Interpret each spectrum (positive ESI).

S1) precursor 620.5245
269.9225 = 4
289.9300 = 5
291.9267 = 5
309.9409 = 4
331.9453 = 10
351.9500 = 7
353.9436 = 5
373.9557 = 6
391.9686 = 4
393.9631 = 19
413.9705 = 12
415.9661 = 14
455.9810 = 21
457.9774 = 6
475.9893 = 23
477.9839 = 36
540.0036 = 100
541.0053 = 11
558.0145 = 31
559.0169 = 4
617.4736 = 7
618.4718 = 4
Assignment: Likely inorganic or metal-containing ion. (p = 0.80). RT 581 s.

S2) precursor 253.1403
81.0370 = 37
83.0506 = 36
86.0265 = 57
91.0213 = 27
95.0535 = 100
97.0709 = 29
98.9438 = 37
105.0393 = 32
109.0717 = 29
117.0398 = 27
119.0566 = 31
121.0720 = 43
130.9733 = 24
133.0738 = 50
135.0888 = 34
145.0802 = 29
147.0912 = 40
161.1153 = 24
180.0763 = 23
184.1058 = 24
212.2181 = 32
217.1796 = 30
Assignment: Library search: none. No formula scored well. Small ions: 147.0912 C9H11N2+. RT 394 s.

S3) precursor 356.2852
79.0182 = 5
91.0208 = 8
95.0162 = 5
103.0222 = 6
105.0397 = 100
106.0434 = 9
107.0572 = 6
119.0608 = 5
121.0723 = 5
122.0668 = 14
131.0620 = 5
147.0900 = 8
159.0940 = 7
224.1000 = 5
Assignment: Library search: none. No formula scored well. Small ions: 119.0608 C7H7N2+, 79.0182 C5H3O+. RT 444 s.

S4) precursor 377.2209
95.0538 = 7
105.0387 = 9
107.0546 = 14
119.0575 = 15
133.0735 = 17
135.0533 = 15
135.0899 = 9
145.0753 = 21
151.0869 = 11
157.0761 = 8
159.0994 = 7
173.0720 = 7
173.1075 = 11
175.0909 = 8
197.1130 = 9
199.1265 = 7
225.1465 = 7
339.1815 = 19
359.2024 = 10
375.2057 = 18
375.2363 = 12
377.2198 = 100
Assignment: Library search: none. No formula scored well. Small ions: 173.1075 C11H13N2+, 157.0761 C10H9N2+, 151.0869 C8H11N2O+. RT 213 s.

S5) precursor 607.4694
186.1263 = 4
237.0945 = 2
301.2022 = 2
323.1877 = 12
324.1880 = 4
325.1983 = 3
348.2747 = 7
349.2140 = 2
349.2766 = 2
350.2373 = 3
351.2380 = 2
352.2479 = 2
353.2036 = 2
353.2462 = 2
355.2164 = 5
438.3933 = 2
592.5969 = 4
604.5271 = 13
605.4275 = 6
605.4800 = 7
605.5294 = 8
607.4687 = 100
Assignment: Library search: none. No formula scored well. RT 645 s.

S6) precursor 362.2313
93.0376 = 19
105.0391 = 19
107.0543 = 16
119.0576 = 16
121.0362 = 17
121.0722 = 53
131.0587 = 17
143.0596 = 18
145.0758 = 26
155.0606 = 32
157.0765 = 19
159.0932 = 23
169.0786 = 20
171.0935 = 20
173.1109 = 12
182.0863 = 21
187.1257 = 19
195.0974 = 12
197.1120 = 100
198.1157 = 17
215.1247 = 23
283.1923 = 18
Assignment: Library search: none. No formula scored well. Small ions: 157.0765 C10H9N2+, 145.0758 C9H9N2+. RT 257 s.

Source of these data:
Species: Sarcophyton glaucum
Acquired on: maXis
Study design: Crude extracts of Sarcophyton soft corals collected around Palau were profiled by LC-MS/MS to explore cembranoid diterpene chemistry. Samples cover two species and genetic clades from several reef sites, alongside reference cembranoid standards and blanks.
Sample: material: soft coral crude extract; setting: Short Drop-Off; strain: S. glaucum clade F; extract: dichloromethane-methanol (1:1); latitude and longitude as deposited: 7.27 N, 134.53 E; method: C18 reverse phase, ESI positive, maXis
Data set: Sarcophyton coral samples from Palau
